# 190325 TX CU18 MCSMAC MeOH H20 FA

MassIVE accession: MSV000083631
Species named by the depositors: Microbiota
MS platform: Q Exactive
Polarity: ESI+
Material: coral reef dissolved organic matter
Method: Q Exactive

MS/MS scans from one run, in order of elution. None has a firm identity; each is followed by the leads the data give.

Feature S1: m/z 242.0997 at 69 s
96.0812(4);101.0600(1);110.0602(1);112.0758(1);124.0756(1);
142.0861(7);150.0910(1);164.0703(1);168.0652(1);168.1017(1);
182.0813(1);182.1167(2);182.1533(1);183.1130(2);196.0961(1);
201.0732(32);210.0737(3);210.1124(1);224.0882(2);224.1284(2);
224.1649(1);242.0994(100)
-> Tentative composition C9H17NNaO5+. This scan alone may not settle the call.
Peak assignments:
- 96.0812 C6H10N+ (C3H7NaO5 lost)
- 142.0861 C7H12NO2+ (C2H5NaO3 lost)
- 168.0652 C8H10NO3+ (CH7NaO2 lost)
- 182.0813 C9H12NO3+ (H5NaO2 lost)
- 201.0732 C7H14NaO5+ (C2H3N lost)
- 210.0737 C8H13NNaO4+ (CH4O lost)
- 242.0994 C9H17NNaO5+ precursor

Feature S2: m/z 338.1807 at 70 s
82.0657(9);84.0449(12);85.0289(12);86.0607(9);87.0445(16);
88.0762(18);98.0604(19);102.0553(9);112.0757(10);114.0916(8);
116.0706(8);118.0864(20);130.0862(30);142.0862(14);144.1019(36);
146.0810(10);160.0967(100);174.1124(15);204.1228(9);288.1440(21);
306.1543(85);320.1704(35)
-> Neutral losses: H2O to 320.1704, CH4O to 306.1543. By mass alone: 174.1124 C8H16NO3+, 144.1019 C7H14NO2+, 142.0862 C7H12NO2+, 130.0862 C6H12NO2+, 118.0864 C5H12NO2+, 116.0706 C5H10NO2+, 114.0916 C6H12NO+, 112.0757 C6H10NO+, 102.0553 C4H8NO2+, 98.0604 C5H8NO+, 88.0762 C4H10NO+, 87.0445 C4H7O2+, 86.0607 C4H8NO+, 85.0289 C4H5O2+, 84.0449 C4H6NO+, 82.0657 C5H8N+.

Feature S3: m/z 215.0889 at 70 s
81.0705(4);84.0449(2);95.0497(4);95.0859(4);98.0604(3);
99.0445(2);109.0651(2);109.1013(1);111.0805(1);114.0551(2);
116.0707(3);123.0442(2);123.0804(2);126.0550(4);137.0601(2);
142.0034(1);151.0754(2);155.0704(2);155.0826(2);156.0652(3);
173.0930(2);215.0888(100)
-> Tentative composition C8H16NaO5+. The call may need more than this one scan.
Peak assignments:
- 81.0705 C6H9+ (C2H7NaO5 lost)
- 95.0497 C6H7O+ (C2H9NaO4 lost)
- 95.0859 C7H11+ (CH5NaO5 lost)
- 99.0445 C5H7O2+ (C3H9NaO3 lost)
- 109.0651 C7H9O+ (CH7NaO4 lost)
- 111.0805 C7H11O+ (CH5NaO4 lost)
- 123.0442 C7H7O2+ (CH9NaO3 lost)
- 123.0804 C8H11O+ (H5NaO4 lost)
- 137.0601 C8H9O2+ (H7NaO3 lost)
- 155.0704 C8H11O3+ (H5NaO2 lost)
- 215.0888 C8H16NaO5+ precursor

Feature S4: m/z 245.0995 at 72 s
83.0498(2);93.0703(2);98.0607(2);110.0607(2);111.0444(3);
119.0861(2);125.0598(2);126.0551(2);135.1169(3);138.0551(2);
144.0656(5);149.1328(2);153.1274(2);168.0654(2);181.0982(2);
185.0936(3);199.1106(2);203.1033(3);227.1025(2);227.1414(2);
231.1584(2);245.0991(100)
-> By mass alone: 168.0654 C8H10NO3+, 138.0551 C7H8NO2+, 126.0551 C6H8NO2+, 119.0861 C9H11+, 93.0703 C7H9+, 83.0498 C5H7O+.

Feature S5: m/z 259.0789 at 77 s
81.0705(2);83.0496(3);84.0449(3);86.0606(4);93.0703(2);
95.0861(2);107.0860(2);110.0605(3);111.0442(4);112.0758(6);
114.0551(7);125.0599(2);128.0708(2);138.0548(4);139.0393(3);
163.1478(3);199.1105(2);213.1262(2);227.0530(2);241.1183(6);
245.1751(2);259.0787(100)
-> Neutral losses: CH4O to 227.0530. By mass alone: 138.0548 C7H8NO2+, 128.0708 C6H10NO2+, 114.0551 C5H8NO2+, 112.0758 C6H10NO+, 110.0605 C6H8NO+, 107.0860 C8H11+, 95.0861 C7H11+, 93.0703 C7H9+, 86.0606 C4H8NO+, 84.0449 C4H6NO+, 83.0496 C5H7O+, 81.0705 C6H9+.

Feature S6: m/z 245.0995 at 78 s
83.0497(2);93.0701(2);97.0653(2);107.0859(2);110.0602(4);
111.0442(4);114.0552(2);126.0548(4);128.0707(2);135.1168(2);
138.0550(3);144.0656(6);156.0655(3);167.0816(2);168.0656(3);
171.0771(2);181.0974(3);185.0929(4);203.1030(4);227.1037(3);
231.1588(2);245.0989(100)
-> Tentative composition C9H18NaO6+. The call may need more than this one scan.

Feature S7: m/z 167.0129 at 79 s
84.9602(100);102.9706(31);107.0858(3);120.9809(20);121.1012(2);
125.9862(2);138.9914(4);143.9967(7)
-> Reads as inorganic or metal-containing ion.

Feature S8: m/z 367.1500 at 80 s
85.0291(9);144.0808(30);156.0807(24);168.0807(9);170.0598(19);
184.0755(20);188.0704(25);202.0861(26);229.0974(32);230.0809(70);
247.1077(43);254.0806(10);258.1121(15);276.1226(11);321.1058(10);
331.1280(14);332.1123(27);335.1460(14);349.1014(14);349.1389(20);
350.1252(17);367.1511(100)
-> Tentatively Tryptophan 2-C-mannoside, NC(Cc1c(C2OC(CO)C(O)C(O)C2O)[nH]c2ccccc12)C(=O)O (C17H22N2O7, [M+H]+).
Peak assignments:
- 85.0291 C4H5O2+
- 144.0808 C10H10N+
- 156.0807 C11H10N+
- 168.0807 C12H10N+ (C5H13NO7 lost)
- 170.0598 C11H8NO+ (C6H15NO6 lost)
- 184.0755 C12H10NO+ (C5H13NO6 lost)
- 188.0704 C11H10NO2+ (C6H13NO5 lost)
- 202.0861 C12H12NO2+ (C5H11NO5 lost)
- 229.0974 C13H13N2O2+ (C4H10O5 lost)
- 230.0809 C13H12NO3+ (C4H11NO4 lost)
- 247.1077 C13H15N2O3+ (C4H8O4 lost)
- 258.1121 C15H16NO3+ (C2H7NO4 lost)
- 350.1252 C17H20NO7+ (NH3 lost)
- 367.1511 C17H23N2O7+ precursor
Possible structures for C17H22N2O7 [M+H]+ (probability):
- Tryptophan 2-C-mannoside, NC(Cc1c(C2OC(CO)C(O)C(O)C2O)[nH]c2ccccc12)C(=O)O (58%)
- O=C(O)C1Cc2c([nH]c3ccccc23)C(C(O)C(O)C(O)C(O)CO)N1 (10%)
- 1-beta-D-Glucopyranosyl-L-tryptophan, NC(Cc1cn(C2OC(CO)C(O)C(O)C2O)c2ccccc12)C(=O)O (6%)
- none of these (26%)

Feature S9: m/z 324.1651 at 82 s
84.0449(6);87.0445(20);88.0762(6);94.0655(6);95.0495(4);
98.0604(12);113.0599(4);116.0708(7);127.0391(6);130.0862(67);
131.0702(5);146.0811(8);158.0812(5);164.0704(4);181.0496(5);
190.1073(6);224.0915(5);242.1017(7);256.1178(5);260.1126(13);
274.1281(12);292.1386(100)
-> Neutral losses: CH4O to 292.1386. By mass alone: 158.0812 C7H12NO3+, 146.0811 C6H12NO3+, 131.0702 C6H11O3+, 130.0862 C6H12NO2+, 116.0708 C5H10NO2+, 98.0604 C5H8NO+, 94.0655 C6H8N+, 88.0762 C4H10NO+, 87.0445 C4H7O2+, 84.0449 C4H6NO+.

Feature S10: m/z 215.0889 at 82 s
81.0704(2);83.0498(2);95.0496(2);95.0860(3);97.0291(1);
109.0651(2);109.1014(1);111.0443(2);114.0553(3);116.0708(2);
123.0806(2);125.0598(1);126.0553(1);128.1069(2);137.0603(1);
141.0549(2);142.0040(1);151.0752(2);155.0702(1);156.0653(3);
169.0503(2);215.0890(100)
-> By mass alone: 169.0503 C8H9O4+, 141.0549 C7H9O3+.

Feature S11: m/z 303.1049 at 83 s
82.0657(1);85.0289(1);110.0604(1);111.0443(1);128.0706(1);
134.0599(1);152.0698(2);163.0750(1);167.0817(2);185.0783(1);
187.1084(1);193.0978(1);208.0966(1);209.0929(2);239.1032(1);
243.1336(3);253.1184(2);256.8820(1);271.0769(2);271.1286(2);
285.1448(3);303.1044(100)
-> By mass alone: 167.0817 C8H11N2O2+, 134.0599 C8H8NO+, 128.0706 C6H10NO2+, 111.0443 C6H7O2+, 110.0604 C6H8NO+, 85.0289 C4H5O2+, 82.0657 C5H8N+.

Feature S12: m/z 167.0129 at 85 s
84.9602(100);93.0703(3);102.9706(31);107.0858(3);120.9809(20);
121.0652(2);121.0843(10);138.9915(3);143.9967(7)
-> Reads as inorganic or metal-containing ion.

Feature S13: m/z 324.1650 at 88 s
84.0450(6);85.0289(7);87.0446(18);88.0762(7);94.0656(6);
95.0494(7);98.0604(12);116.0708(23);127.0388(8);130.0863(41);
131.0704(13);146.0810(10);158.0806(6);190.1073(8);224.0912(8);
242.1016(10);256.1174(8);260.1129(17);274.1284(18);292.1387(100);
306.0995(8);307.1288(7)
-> Likely formula C13H25NO8 ([M+H]+, ion C13H26NO8+). Class: Organooxygen compounds.
Peak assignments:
- 84.0450 C4H6NO+
- 85.0289 C4H5O2+
- 87.0446 C4H7O2+
- 88.0762 C4H10NO+
- 94.0656 C6H8N+
- 95.0494 C6H7O+
- 98.0604 C5H8NO+
- 116.0708 C5H10NO2+
- 127.0388 C6H7O3+ (C7H19NO5 lost)
- 130.0863 C6H12NO2+ (C7H14O6 lost)
- 131.0704 C6H11O3+ (C7H15NO5 lost)
- 146.0810 C6H12NO3+ (C7H14O5 lost)
- 158.0806 C7H12NO3+ (C6H14O5 lost)
- 190.1073 C8H16NO4+ (C5H10O4 lost)
- 260.1129 C11H18NO6+ (C2H8O2 lost)
- 274.1284 C12H20NO6+ (CH6O2 lost)

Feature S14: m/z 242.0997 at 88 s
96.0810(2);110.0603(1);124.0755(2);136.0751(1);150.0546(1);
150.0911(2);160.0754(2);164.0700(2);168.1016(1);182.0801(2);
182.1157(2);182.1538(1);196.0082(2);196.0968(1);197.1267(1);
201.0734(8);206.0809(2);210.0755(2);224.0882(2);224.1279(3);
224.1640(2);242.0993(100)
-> Tentative composition C9H17NNaO5+.
Peak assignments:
- 96.0810 C6H10N+ (C3H7NaO5 lost)
- 110.0603 C6H8NO+ (C3H9NaO4 lost)
- 124.0755 C7H10NO+ (C2H7NaO4 lost)
- 136.0751 C8H10NO+ (CH7NaO4 lost)
- 150.0546 C8H8NO2+ (CH9NaO3 lost)
- 150.0911 C9H12NO+ (H5NaO4 lost)
- 164.0700 C9H10NO2+ (H7NaO3 lost)
- 168.1016 C9H14NO2+ (H3NaO3 lost)
- 182.0801 C7H13NNaO3+ (C2H4O2 lost)
- 201.0734 C7H14NaO5+ (C2H3N lost)
- 242.0993 C9H17NNaO5+ precursor

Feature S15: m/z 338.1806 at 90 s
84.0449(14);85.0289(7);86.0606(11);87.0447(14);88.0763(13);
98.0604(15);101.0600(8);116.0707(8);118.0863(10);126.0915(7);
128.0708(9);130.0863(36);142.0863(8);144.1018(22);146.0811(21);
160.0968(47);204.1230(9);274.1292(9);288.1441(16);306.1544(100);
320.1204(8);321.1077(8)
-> Likely formula C14H27NO8 ([M+H]+, ion C14H28NO8+). Class: Organooxygen compounds.
Peak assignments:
- 84.0449 C4H6NO+
- 85.0289 C4H5O2+
- 86.0606 C4H8NO+
- 87.0447 C4H7O2+
- 88.0763 C4H10NO+
- 98.0604 C5H8NO+
- 101.0600 C5H9O2+
- 116.0707 C5H10NO2+
- 118.0863 C5H12NO2+
- 126.0915 C7H12NO+
- 128.0708 C6H10NO2+
- 130.0863 C6H12NO2+
- 142.0863 C7H12NO2+ (C7H16O6 lost)
- 144.1018 C7H14NO2+ (C7H14O6 lost)
- 146.0811 C6H12NO3+ (C8H16O5 lost)
- 160.0968 C7H14NO3+ (C7H14O5 lost)
- 204.1230 C9H18NO4+ (C5H10O4 lost)
- 274.1292 C12H20NO6+ (C2H8O2 lost)
- 288.1441 C13H22NO6+ (CH6O2 lost)
